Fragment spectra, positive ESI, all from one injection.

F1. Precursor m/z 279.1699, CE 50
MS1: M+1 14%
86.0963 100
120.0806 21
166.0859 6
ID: Peaks explained: 166.0859 C9H12NO2+, 120.0806 C8H10N+, 86.0963 C5H12N+. [M+H]+ of C15H22N2O3; a weak lead is H-Leu-Phe-OH, CC(C)CC(N)C(=O)NC(Cc1ccccc1)C(=O)O or something close to it. Class: Carboxylic acids and derivatives. RT 163 s.
Structure candidates for C15H22N2O3 [M+H]+, most likely first: H-Leu-Phe-OH, CC(C)CC(N)C(=O)NC(Cc1ccccc1)C(=O)O 0.53; H-Ile-Phe, CCC(C)C(N)C(=O)NC(Cc1ccccc1)C(=O)O 0.06; something else 0.41

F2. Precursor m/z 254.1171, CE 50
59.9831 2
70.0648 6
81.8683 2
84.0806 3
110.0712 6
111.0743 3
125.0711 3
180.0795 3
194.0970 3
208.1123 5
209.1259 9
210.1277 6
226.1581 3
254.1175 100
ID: Losses from the precursor: CO2 to 210.1277, CH2O2 to 208.1123, C2H4O2 to 194.0970. Low-mass fragments fit 110.0712 C5H8N3+, 84.0806 C5H10N+, 70.0648 C4H8N+. RT 164 s.

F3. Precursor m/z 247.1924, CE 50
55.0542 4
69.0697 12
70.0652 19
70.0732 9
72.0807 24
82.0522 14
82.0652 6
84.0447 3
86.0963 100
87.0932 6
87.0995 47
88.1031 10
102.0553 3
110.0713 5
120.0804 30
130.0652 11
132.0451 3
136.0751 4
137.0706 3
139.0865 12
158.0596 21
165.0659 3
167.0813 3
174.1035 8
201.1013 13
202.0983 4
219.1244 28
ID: C12H25N2O3+; most likely C12H24N2O3 as [M+H]+. No structure assigned. What was isolated is the M+2 isotope of that ion. The spectrum may be mixed. RT 163 s.

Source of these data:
Acquired on: Thermo Orbitrap Exploris 240
Run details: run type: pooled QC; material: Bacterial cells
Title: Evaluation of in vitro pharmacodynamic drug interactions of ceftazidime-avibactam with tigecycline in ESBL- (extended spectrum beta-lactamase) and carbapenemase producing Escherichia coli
